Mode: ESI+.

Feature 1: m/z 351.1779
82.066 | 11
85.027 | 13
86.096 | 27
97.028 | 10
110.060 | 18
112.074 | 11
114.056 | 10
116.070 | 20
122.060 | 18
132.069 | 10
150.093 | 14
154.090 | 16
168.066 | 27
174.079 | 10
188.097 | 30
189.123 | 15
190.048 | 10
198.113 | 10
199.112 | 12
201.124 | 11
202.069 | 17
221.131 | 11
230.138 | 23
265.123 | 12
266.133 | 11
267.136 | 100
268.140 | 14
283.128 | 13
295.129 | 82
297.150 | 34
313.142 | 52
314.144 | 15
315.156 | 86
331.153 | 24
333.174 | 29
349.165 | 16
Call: Ion formula probably C14H27N2O8+. Observed at 0.7 min.

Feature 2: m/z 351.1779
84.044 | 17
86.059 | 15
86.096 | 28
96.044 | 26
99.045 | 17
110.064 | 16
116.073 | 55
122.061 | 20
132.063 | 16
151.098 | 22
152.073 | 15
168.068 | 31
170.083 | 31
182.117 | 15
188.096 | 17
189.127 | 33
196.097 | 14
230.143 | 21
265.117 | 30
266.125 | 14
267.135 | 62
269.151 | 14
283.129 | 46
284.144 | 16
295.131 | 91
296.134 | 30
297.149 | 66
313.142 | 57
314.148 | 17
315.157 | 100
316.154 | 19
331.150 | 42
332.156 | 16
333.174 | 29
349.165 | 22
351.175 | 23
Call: Mass differences fit 2 H2O to 315.157. Low-mass fragments fit 99.045 C5H7O2+, 84.044 C4H6NO+. Often a marker: 84.044 (glutamate or glutamine fragment); isomers are possible. Observed at 0.7 min.

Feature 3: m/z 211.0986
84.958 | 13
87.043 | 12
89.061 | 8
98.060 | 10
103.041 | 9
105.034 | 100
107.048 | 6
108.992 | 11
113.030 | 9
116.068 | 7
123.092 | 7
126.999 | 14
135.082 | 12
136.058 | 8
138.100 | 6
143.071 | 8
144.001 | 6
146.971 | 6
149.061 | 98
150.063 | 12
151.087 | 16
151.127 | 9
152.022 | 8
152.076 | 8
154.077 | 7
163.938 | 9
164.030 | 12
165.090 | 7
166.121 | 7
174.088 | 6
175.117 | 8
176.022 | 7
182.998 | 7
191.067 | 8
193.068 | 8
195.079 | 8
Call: [M+H]+ of C11H14O4, probably 2-(2-Hydroxyethoxy)ethyl benzoate, O=C(OCCOCCO)c1ccccc1. Likely class: Benzene and substituted derivatives. This scan alone may not settle the call. Observed at 0.7 min.
Peak assignments: m/z 89.061 C4H9O2+ (piece *CCOCCO); m/z 103.041 C4H7O3+; m/z 105.034 C7H5O+ benzoyl; m/z 135.082 C9H11O+; m/z 143.071 C7H11O3+; m/z 149.061 C9H9O2+ (piece *CCOC(=O)c1ccccc1)
Chance of each structure for C11H14O4 [M+H]+: 2-(2-Hydroxyethoxy)ethyl benzoate, O=C(OCCOCCO)c1ccccc1 0.70; not listed 0.30

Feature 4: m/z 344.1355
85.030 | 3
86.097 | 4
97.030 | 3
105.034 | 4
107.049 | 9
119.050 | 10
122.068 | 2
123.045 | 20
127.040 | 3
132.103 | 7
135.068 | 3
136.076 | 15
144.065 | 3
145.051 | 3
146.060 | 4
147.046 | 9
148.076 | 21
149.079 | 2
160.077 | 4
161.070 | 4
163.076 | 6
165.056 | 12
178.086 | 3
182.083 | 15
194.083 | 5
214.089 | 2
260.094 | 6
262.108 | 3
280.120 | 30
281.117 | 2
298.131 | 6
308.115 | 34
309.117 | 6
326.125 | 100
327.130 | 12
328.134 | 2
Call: Likely N-Fructosyl tyrosine, O=C(O)C(Cc1ccc(O)cc1)NCC1(O)OC(CO)C(O)C1O or a close isomer (C15H21NO8, [M+H]+). Likely class: Carboxylic acids and derivatives. Observed at 0.6 min.
Peak assignments: m/z 86.097 C5H12N+; m/z 107.049 C7H7O+; m/z 119.050 C8H7O+; m/z 123.045 C7H7O2+; m/z 132.103 C6H14NO2+; m/z 136.076 C8H10NO+; m/z 147.046 C9H7O2+; m/z 148.076 C9H10NO+; m/z 163.076 C10H11O2+; m/z 165.056 C9H9O3+; m/z 182.083 C9H12NO3+; m/z 194.083 C10H12NO3+; m/z 260.094 C14H14NO4+; m/z 280.120 C14H18NO5+; m/z 298.131 C14H20NO6+; m/z 308.115 C15H18NO6+; m/z 326.125 C15H20NO7+
Chance of each structure for C15H21NO8 [M+H]+: N-(1-deoxy-fructopyranos-1-yl)-tyrosine betaine, O=C(O)C(Cc1ccc(O)cc1)NCC1(O)OCC(O)C(O)C1O 0.18; N-Fructosyl tyrosine, O=C(O)C(Cc1ccc(O)cc1)NCC1(O)OC(CO)C(O)C1O 0.17; O=C(O)C(Cc1ccc(O)cc1)NCC(=O)C(O)C(O)C(O)CO 0.03; not listed 0.62

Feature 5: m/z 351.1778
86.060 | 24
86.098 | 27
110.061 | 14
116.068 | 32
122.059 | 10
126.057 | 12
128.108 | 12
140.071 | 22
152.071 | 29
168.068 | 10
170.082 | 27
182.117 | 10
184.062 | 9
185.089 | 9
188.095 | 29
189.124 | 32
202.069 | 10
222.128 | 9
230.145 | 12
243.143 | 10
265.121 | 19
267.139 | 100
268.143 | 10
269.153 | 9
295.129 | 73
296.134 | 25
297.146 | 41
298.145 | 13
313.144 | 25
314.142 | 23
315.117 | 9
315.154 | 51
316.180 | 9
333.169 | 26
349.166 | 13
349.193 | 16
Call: Ion formula probably C14H27N2O8+. This scan alone may not settle the call. Observed at 0.7 min.

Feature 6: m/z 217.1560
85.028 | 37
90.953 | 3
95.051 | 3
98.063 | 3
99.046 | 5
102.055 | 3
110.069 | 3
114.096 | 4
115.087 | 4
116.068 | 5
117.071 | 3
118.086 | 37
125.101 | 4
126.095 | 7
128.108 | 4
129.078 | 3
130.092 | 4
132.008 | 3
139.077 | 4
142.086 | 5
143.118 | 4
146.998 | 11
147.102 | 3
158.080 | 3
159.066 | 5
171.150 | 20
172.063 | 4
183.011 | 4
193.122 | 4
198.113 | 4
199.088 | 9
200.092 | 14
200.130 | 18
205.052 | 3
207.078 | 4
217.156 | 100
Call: Likely formula C10H20N2O3 ([M+H]+, ion C10H21N2O3+). Observed at 0.7 min.
Peak assignments: m/z 85.028 C4H5O2+; m/z 102.055 C4H8NO2+; m/z 115.087 C5H11N2O+; m/z 117.071 C9H9+; m/z 118.086 C5H12NO2+; m/z 128.108 C7H14NO+; m/z 139.077 C8H11O2+; m/z 143.118 C7H15N2O+; m/z 147.102 C7H15O3+; m/z 171.150 C9H19N2O+; m/z 200.130 C10H18NO3+; m/z 217.156 C10H21N2O3+ (precursor)

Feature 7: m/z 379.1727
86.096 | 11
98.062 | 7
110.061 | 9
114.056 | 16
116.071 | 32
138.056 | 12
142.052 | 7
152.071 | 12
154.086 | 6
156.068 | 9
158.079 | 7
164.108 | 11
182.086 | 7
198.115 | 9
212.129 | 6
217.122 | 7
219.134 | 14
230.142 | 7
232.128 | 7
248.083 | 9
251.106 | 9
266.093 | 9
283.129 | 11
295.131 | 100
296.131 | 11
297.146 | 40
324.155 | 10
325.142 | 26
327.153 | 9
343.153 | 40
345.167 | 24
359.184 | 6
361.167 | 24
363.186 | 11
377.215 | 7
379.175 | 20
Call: Ion formula probably C15H27N2O9+. Observed at 0.6 min.
Peak assignments: m/z 86.096 C5H12N+; m/z 98.062 C5H8NO+; m/z 110.061 C6H8NO+; m/z 114.056 C5H8NO2+; m/z 116.071 C5H10NO2+; m/z 138.056 C7H8NO2+; m/z 152.071 C8H10NO2+; m/z 164.108 C10H14NO+; m/z 198.115 C10H16NO3+; m/z 212.129 C11H18NO3+; m/z 217.122 C14H17O2+; m/z 219.134 C9H19N2O4+; m/z 283.129 C13H19N2O5+; m/z 295.131 C14H19N2O5+; m/z 297.146 C14H21N2O5+; m/z 325.142 C15H21N2O6+; m/z 343.153 C15H23N2O7+; m/z 379.175 C15H27N2O9+ (precursor)

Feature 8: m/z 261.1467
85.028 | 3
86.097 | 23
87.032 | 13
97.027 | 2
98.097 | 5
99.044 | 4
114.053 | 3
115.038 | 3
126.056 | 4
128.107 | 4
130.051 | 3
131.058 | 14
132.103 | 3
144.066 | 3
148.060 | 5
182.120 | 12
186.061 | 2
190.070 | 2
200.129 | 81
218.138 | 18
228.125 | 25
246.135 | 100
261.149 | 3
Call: Likely formula C11H20N2O5 ([M+H]+, ion C11H21N2O5+). Observed at 0.8 min.

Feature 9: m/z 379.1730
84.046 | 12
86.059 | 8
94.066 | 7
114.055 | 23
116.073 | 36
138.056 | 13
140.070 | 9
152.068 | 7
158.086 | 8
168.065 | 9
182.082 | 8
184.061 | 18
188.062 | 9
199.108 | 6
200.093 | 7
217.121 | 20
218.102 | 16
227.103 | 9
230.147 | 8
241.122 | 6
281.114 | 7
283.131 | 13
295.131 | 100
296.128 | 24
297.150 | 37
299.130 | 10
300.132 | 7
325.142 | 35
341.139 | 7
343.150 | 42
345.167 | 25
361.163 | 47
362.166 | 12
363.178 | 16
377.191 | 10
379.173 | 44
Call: Likely formula C15H26N2O9 ([M+H]+, ion C15H27N2O9+). Observed at 0.7 min.
Peak assignments: m/z 94.066 C6H8N+; m/z 114.055 C5H8NO2+; m/z 138.056 C7H8NO2+; m/z 182.082 C9H12NO3+; m/z 184.061 C8H10NO4+; m/z 199.108 C9H15N2O3+; m/z 200.093 C9H14NO4+; m/z 227.103 C10H15N2O4+; m/z 281.114 C13H17N2O5+; m/z 283.131 C13H19N2O5+; m/z 295.131 C14H19N2O5+; m/z 300.132 C10H22NO9+; m/z 325.142 C15H21N2O6+; m/z 343.150 C15H23N2O7+; m/z 361.163 C15H25N2O8+; m/z 379.173 C15H27N2O9+ (precursor)
Chance of each structure for C15H26N2O9 [M+H]+: CC(O)C(NCC(=O)C(O)C(O)C(O)CO)C(=O)N1CCCC1C(=O)O (in silico) 0.15; not listed 0.85

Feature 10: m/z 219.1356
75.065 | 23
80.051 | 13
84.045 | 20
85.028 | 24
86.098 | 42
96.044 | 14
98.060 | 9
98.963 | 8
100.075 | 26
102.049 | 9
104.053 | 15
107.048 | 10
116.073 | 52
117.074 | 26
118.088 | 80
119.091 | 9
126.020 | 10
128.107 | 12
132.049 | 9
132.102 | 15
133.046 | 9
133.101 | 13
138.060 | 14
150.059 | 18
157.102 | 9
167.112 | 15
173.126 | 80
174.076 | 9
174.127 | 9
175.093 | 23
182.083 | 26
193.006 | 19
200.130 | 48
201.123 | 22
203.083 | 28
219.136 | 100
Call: Likely formula C9H18N2O4 ([M+H]+, ion C9H19N2O4+). Observed at 0.6 min.

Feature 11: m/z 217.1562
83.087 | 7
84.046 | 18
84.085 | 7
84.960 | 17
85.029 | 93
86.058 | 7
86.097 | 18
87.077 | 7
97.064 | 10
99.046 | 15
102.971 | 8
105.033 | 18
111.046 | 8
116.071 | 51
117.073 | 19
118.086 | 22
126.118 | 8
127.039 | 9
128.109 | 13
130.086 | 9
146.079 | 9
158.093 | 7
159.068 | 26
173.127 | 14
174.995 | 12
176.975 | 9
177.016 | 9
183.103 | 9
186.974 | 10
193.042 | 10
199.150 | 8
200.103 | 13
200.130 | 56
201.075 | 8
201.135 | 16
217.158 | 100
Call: Likely formula C10H20N2O3 ([M+H]+, ion C10H21N2O3+). This scan alone may not settle the call. Observed at 0.7 min.
Peak assignments: m/z 84.046 C4H6NO+; m/z 85.029 C4H5O2+; m/z 86.097 C5H12N+; m/z 99.046 C5H7O2+; m/z 116.071 C5H10NO2+; m/z 200.130 C10H18NO3+; m/z 217.158 C10H21N2O3+ (precursor)

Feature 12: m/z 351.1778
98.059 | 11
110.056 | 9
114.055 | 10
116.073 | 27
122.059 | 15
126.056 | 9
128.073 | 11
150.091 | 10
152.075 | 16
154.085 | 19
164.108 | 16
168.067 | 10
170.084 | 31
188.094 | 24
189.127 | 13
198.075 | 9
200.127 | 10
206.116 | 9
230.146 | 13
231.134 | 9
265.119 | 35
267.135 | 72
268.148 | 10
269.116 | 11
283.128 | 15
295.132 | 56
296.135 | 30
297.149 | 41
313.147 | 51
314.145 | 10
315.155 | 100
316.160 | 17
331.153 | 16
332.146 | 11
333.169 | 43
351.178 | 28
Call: Mass differences fit H2O to 333.169. Low-mass fragments fit 126.056 C6H8NO2+, 114.055 C5H8NO2+. Observed at 0.7 min.

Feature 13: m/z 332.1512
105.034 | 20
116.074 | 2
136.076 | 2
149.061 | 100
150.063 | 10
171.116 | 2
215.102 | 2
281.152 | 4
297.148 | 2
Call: [M+NH4]+ of C18H18O5: Diethylene glycol dibenzoate, O=C(OCCOCCOC(=O)c1ccccc1)c1ccccc1. Likely class: Benzene and substituted derivatives. This scan alone may not settle the call. Observed at 0.7 min.
Peak assignments: m/z 105.034 C7H5O+ benzoyl; m/z 149.061 C9H9O2+ (piece *CCOC(=O)c1ccccc1)
Chance of each structure for C18H18O5 [M+NH4]+: Diethylene glycol dibenzoate, O=C(OCCOCCOC(=O)c1ccccc1)c1ccccc1 0.91; not listed 0.09

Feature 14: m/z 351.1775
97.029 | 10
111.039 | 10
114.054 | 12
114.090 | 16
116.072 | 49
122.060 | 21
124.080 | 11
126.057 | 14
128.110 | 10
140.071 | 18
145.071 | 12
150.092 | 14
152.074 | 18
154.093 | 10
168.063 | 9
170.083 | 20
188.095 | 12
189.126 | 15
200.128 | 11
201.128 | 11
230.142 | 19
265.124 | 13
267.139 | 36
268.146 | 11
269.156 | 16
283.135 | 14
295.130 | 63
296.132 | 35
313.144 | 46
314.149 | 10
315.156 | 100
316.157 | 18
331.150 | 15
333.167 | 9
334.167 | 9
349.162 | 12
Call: Mass differences fit 2 H2O to 315.156. Low-mass fragments fit 170.083 C8H12NO3+, 116.072 C5H10NO2+. Formula candidates: C18H27N2O3S+, score 0.10. Observed at 0.7 min.

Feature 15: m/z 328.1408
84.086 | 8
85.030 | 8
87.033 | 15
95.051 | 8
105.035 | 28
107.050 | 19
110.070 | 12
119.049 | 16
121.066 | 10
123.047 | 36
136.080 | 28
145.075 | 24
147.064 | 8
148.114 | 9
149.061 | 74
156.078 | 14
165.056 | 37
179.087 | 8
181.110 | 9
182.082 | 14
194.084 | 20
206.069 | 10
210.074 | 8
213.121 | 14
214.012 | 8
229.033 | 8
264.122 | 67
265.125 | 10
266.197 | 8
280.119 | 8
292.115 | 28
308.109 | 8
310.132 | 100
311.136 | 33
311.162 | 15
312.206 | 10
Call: Ion formula probably C15H22NO7+. Observed at 0.7 min.
Peak assignments: m/z 105.035 C7H5O+; m/z 107.050 C7H7O+; m/z 119.049 C8H7O+; m/z 121.066 C8H9O+; m/z 149.061 C9H9O2+; m/z 165.056 C9H9O3+; m/z 179.087 C14H11+; m/z 182.082 C9H12NO3+; m/z 280.119 C14H18NO5+; m/z 310.132 C15H20NO6+

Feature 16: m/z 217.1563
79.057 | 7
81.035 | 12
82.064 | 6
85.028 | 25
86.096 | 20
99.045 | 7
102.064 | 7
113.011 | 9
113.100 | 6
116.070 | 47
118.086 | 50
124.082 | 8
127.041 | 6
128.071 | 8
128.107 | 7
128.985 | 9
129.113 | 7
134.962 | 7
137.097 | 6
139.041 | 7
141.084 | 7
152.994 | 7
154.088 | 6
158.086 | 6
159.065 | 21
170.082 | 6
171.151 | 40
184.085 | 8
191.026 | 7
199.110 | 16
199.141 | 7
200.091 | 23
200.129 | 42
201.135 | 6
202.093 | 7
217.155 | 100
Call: Likely formula C10H20N2O3 ([M+H]+, ion C10H21N2O3+). Observed at 0.7 min.

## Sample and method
Organism: Homo sapiens
Instrument: maXis
Study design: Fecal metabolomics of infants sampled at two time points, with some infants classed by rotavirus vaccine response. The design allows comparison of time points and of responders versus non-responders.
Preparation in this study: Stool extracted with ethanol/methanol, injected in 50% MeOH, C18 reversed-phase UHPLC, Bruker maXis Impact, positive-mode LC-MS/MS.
Material: stool
Clinical group: rotavirus vaccine non-responder
Recent antibiotic use: <6 months
Extract: ethanol extraction
Project: CMI - UVA Fecal Metabolomics 10.11.2018
Keywords: CMI, GNPS, Fecal, Metabolomics
